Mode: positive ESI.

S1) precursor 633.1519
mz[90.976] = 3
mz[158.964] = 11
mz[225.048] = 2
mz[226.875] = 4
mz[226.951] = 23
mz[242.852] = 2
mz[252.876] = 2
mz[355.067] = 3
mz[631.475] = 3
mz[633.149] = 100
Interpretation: Tentative composition C33H31Cl2N4O3S+. This scan alone may not settle the call. RT 534 s.

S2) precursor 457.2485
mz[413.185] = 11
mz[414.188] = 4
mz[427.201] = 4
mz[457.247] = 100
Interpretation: Composition C29H33N2O3+; not identified further. Likely class: Benzopyrans. Confidence 0.98. RT 367 s.
Candidates, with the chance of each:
- CCN(CC)c1ccc2c(-c3ccccc3C(=O)OC)c3ccc(=[N+](CC)CC)cc-3oc2c1 as [M]+ 26%
- CCN(CC)c1ccc2c(c1)Oc1cc(N(CC)CC)ccc1C21OC(=O)c2cc(C)ccc21 as [M+H]+ 4%
- none of these 70%
Peak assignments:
- 457.247: C29H33N2O3+ (precursor)
- 427.201: C27H27N2O3+
- 413.185: C26H25N2O3+

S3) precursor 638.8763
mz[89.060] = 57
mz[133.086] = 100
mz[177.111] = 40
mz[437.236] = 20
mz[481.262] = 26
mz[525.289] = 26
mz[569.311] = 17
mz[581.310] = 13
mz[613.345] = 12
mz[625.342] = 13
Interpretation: By mass alone: 89.060 C4H9O2+. RT 247 s.

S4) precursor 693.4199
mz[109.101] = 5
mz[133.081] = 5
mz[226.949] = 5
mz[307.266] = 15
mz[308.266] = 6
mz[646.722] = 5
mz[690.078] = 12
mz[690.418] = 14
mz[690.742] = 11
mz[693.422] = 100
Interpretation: By mass alone: 109.101 C8H13+. RT 389 s.

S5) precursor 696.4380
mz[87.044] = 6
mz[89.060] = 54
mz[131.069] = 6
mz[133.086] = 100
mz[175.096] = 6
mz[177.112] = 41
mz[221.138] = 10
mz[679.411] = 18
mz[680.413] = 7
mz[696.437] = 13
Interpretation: [M+NH4]+ of C30H62O16, probably HO-PEG15-OH, OCCOCCOCCOCCOCCOCCOCCOCCOCCOCCOCCOCCOCCOCCOCCO. Likely class: Organooxygen compounds. Confidence 0.75. RT 221 s.
Candidates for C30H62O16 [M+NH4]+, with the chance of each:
- HO-PEG15-OH, OCCOCCOCCOCCOCCOCCOCCOCCOCCOCCOCCOCCOCCOCCOCCO 75%
- none of these 25%
Peak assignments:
- 696.437: C30H66NO16+ (precursor)
- 679.411: C30H63O16+
- 221.138: C10H21O5+ from *CCOCCOCCOCCOCCO
- 177.112: C8H17O4+ from *CCOCCOCCOCCO
- 175.096: C8H15O4+
- 133.086: C6H13O3+ from *CCOCCOCCO
- 89.060: C4H9O2+ from *CCOCCO
- 87.044: C4H7O2+

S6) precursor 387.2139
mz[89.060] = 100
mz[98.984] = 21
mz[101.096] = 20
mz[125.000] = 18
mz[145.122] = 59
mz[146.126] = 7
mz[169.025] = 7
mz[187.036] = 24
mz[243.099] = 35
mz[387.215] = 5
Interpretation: [M+H]+ of C16H35O8P, probably bis[2-(2-butoxyethoxy)ethyl] hydrogen phosphate, CCCCOCCOCCOP(=O)(O)OCCOCCOCCCC. Likely class: Organic phosphoric acids and derivatives. Confidence 0.70. RT 266 s.
Candidates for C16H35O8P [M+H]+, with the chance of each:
- bis[2-(2-butoxyethoxy)ethyl] hydrogen phosphate, CCCCOCCOCCOP(=O)(O)OCCOCCOCCCC 70%
- none of these 30%
Peak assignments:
- 387.215: C16H36O8P+ (precursor)
- 243.099: C8H20O6P+ from *OP(=O)(O)OCCOCCOCCCC
- 187.036: C4H12O6P+
- 145.122: C8H17O2+ from *CCOCCOCCCC
- 125.000: C2H6O4P+
- 101.096: C6H13O+ from *CCOCCCC
- 98.984: H4O4P+
- 89.060: C4H9O2+

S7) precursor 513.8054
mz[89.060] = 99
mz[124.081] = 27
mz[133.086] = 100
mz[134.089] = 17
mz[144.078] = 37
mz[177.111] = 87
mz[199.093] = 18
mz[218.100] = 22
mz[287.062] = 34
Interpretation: By mass alone: 133.086 C6H13O3+, 89.060 C4H9O2+. RT 243 s.

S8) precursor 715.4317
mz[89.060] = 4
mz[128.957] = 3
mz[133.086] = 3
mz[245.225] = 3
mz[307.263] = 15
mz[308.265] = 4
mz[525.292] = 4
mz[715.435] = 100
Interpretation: By mass alone: 133.086 C6H13O3+, 89.060 C4H9O2+. RT 389 s.

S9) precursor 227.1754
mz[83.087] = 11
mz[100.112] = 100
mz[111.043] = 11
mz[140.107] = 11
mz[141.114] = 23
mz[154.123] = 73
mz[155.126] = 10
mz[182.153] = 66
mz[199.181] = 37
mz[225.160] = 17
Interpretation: Tentatively 1,8-diazacyclotetradecane-2,7-dione, O=C1CCCCC(=O)NCCCCCCN1 (C12H22N2O2, [M+H]+). Confidence 0.58. RT 214 s.
Candidates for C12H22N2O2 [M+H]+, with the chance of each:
- 1,8-diazacyclotetradecane-2,7-dione, O=C1CCCCC(=O)NCCCCCCN1 58%
- none of these 42%
Peak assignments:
- 199.181: C11H23N2O+
- 182.153: C11H20NO+
- 154.123: C9H16NO+
- 140.107: C8H14NO+
- 111.043: C6H7O2+
- 100.112: C6H14N+

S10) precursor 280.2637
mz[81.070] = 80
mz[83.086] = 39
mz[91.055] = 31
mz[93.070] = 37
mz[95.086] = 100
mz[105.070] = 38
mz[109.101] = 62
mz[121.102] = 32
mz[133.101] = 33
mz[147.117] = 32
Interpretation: A weak lead: FA 18:2 amide, C18H33NO, [M+H]+. Confidence 0.56. RT 449 s.
Peak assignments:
- 147.117: C11H15+
- 133.101: C10H13+
- 121.102: C9H13+
- 109.101: C8H13+
- 105.070: C8H9+
- 95.086: C7H11+
- 93.070: C7H9+
- 91.055: C7H7+
- 83.086: C6H11+
- 81.070: C6H9+

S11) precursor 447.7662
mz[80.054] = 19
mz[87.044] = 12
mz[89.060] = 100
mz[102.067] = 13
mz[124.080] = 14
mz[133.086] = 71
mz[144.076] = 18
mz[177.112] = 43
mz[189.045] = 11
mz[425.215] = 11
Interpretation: By mass alone: 144.076 C5H10N3O2+, 133.086 C6H13O3+, 87.044 C4H7O2+. RT 235 s.

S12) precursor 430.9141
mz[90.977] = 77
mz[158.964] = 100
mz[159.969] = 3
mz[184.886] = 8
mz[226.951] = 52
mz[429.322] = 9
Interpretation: Reads as salt cluster ion (C6H6O12Na7+). Confidence 0.84. RT 599 s.

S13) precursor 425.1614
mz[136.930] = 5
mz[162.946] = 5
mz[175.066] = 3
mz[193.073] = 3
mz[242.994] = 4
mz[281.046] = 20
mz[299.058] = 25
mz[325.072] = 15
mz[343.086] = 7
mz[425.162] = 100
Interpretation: Reads as metal adduct ion. Confidence 0.51. RT 269 s.

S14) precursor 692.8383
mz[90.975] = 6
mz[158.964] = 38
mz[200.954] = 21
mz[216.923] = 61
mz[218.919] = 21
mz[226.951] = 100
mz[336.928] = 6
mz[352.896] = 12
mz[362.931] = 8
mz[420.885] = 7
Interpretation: Reads as inorganic or metal-containing ion. Confidence 0.80. RT 595 s.

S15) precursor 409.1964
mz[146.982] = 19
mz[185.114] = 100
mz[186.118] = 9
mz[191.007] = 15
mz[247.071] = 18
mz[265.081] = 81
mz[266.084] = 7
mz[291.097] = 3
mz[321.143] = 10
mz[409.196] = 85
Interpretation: Tentatively bis[2-(2-butoxyethoxy)ethyl] hydrogen phosphate, CCCCOCCOCCOP(=O)(O)OCCOCCOCCCC (C16H35O8P, [M+Na]+). Confidence 0.69. RT 268 s.
Candidates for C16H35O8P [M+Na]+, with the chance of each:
- bis[2-(2-butoxyethoxy)ethyl] hydrogen phosphate, CCCCOCCOCCOP(=O)(O)OCCOCCOCCCC 69%
- none of these 31%
Peak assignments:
- 409.196: C16H35NaO8P+ (precursor)
- 321.143: C12H27NaO6P+
- 265.081: C8H19NaO6P+
- 247.071: C8H17NaO5P+
- 191.007: C4H9NaO5P+
- 185.114: C8H18NaO3+
- 146.982: C2H5NaO4P+

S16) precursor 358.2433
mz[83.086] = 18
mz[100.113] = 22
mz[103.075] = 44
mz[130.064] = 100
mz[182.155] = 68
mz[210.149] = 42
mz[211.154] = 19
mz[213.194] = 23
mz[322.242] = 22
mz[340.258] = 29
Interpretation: Tentative composition C15H36NO8+. Confidence 0.89. RT 192 s.
Peak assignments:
- 210.149: C12H20NO2+
- 182.155: C11H20NO+
- 103.075: C5H11O2+
- 83.086: C6H11+

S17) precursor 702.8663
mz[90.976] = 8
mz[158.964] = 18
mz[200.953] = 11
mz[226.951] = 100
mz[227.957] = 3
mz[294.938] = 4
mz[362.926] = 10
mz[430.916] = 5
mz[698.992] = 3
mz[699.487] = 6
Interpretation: Candidate ion formulas, none certain: C14H15BrCl2N2NaO20+ (score 0.66, explains 78%). The first would be C14H15BrCl2N2O20 as [M+Na]+. RT 598 s.

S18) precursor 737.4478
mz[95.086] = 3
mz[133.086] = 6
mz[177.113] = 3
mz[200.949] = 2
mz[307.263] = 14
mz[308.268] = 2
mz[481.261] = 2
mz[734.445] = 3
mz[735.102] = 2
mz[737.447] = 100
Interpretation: By mass alone: 133.086 C6H13O3+. RT 390 s.

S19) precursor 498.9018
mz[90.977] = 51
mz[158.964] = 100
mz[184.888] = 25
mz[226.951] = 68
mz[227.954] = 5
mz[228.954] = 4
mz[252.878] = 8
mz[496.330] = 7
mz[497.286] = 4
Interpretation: Reads as salt cluster ion (C7H3O10F6Na6+). Confidence 0.96. RT 582 s.

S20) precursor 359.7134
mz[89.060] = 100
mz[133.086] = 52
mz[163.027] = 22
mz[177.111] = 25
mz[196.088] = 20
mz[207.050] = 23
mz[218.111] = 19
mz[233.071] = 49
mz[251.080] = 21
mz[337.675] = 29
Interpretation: By mass alone: 133.086 C6H13O3+, 89.060 C4H9O2+. RT 221 s.

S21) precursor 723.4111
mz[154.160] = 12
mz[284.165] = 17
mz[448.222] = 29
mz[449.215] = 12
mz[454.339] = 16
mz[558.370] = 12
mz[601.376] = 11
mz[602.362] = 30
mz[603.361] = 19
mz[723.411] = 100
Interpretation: Ion C43H55N4O6+, likely [M+H]+ of C43H54N4O6; structure open. Confidence 0.74. RT 359 s.
Peak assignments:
- 723.411: C43H55N4O6+ (precursor)
- 602.362: C41H48NO3+
- 601.376: C36H49N4O4+
- 558.370: C35H48N3O3+
- 454.339: C25H46N2O5+•
- 448.222: C26H30N3O4+
- 284.165: C18H22NO2+
- 154.160: C10H20N+

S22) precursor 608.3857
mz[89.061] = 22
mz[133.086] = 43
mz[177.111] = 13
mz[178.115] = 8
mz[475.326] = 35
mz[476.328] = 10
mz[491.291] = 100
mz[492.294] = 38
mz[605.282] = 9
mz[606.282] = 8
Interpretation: Composition C26H58NO14+; not identified further. Likely class: Organooxygen compounds. Confidence 0.98. RT 213 s.
Peak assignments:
- 475.326: C25H47O8+
- 133.086: C6H13O3+
- 89.061: C4H9O2+

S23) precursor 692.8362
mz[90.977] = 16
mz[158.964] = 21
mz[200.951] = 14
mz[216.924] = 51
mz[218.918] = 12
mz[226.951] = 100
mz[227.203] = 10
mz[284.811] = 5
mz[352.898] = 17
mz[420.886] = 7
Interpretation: Reads as inorganic or metal-containing ion. Confidence 0.80. RT 585 s.

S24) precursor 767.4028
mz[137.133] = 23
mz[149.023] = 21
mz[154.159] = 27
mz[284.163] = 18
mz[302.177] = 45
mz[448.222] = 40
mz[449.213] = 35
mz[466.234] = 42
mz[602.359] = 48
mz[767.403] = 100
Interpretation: Ion C44H55N4O8+, likely [M+H]+ of C44H54N4O8; structure open. Confidence 0.81. RT 340 s.
Peak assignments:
- 767.403: C44H55N4O8+ (precursor)
- 602.359: C36H48N3O5+
- 466.234: C26H32N3O5+
- 448.222: C26H30N3O4+
- 302.177: C21H22N2+•
- 284.163: C16H20N4O+•
- 154.159: C10H20N+
- 149.023: C8H5O3+
- 137.133: C10H17+

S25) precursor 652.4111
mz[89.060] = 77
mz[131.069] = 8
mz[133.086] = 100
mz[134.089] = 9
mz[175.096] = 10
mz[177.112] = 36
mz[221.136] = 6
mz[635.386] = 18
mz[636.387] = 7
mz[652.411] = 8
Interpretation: [M+NH4]+ of C28H58O15, probably HO-PEG14-OH, OCCOCCOCCOCCOCCOCCOCCOCCOCCOCCOCCOCCOCCOCCO. Confidence 0.86. RT 217 s.
Candidates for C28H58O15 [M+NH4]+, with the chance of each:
- HO-PEG14-OH, OCCOCCOCCOCCOCCOCCOCCOCCOCCOCCOCCOCCOCCOCCO 86%
- none of these 14%
Peak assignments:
- 652.411: C28H62NO15+ (precursor)
- 635.386: C28H59O15+
- 177.112: C8H17O4+ from *CCOCCOCCOCCO
- 175.096: C8H15O4+
- 133.086: C6H13O3+ from *CCOCCOCCO
- 89.060: C4H9O2+ from *CCOCCO

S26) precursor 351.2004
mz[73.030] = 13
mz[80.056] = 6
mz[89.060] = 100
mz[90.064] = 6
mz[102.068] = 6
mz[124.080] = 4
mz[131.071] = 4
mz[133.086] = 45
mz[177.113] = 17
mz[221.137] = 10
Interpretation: By mass alone: 133.086 C6H13O3+, 89.060 C4H9O2+. Candidate ion formulas, none certain: C16H31O8+ (score 0.15, explains 50%). RT 220 s.

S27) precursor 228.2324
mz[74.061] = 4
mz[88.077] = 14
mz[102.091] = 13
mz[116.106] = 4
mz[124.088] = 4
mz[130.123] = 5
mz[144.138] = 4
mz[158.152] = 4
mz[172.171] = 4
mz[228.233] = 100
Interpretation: Composition C14H30NO+; not identified further. Likely class: Fatty Acyls. This scan alone may not settle the call. Confidence 0.98. RT 423 s.
Peak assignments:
- 228.233: C14H30NO+ (precursor)
- 144.138: C8H18NO+
- 130.123: C7H16NO+
- 116.106: C6H14NO+
- 102.091: C5H12NO+
- 74.061: C3H8NO+

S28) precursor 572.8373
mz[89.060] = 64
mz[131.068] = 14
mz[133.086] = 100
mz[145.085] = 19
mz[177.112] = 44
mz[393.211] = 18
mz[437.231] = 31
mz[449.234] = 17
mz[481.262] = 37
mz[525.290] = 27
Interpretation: By mass alone: 133.086 C6H13O3+, 89.060 C4H9O2+. RT 241 s.

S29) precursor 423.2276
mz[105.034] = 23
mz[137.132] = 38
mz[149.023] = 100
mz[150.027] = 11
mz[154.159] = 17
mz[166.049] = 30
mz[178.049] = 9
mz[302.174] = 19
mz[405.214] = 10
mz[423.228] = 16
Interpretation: Ion C25H31N2O4+, likely [M+H]+ of C25H30N2O4; structure open. Likely class: Benzene and substituted derivatives. Confidence 0.90. RT 310 s.
Peak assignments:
- 423.228: C25H31N2O4+ (precursor)
- 302.174: C18H24NO3+
- 166.049: C8H8NO3+
- 154.159: C10H20N+
- 149.023: C8H5O3+
- 137.132: C10H17+
- 105.034: C7H5O+

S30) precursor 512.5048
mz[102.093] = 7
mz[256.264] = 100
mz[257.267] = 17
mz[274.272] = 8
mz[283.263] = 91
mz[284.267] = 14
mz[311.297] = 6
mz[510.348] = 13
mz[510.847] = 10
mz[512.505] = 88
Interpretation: Composition C32H66NO3+; not identified further. This scan alone may not settle the call. Confidence 0.96. RT 541 s.
Peak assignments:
- 512.505: C32H66NO3+ (precursor)
- 283.263: C18H35O2+
- 256.264: C16H34NO+

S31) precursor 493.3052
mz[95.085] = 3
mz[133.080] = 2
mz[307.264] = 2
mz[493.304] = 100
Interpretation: Tentative composition C30H41N2O4+. This scan alone may not settle the call. Confidence 0.70. RT 473 s.
Peak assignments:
- 493.304: C30H41N2O4+ (precursor)
- 307.264: C20H35O2+
- 95.085: C7H11+

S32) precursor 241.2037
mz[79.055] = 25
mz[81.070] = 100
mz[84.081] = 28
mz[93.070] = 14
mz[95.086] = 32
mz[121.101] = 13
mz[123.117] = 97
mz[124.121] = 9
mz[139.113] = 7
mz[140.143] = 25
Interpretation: By mass alone: 84.081 C5H10N+. RT 248 s.

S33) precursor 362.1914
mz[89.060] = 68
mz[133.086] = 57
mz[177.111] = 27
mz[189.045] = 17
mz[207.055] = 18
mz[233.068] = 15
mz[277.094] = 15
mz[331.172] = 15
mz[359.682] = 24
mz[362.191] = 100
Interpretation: By mass alone: 133.086 C6H13O3+, 89.060 C4H9O2+. RT 221 s.

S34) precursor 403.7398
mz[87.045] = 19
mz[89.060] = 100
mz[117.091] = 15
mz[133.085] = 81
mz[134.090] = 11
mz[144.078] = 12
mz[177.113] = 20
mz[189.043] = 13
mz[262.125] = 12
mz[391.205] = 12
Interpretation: By mass alone: 117.091 C6H13O2+, 89.060 C4H9O2+. RT 228 s.

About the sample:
Source given for the study: Marine Sediment
Mass spectrometer: impact
Extract: 50% methanol
Material: marine reef sediment
Method: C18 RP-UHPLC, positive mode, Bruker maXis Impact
Data set: SEED Sediment Samples Dec 2018
Tags: Marine Sediment, Reef, Soil
Accession: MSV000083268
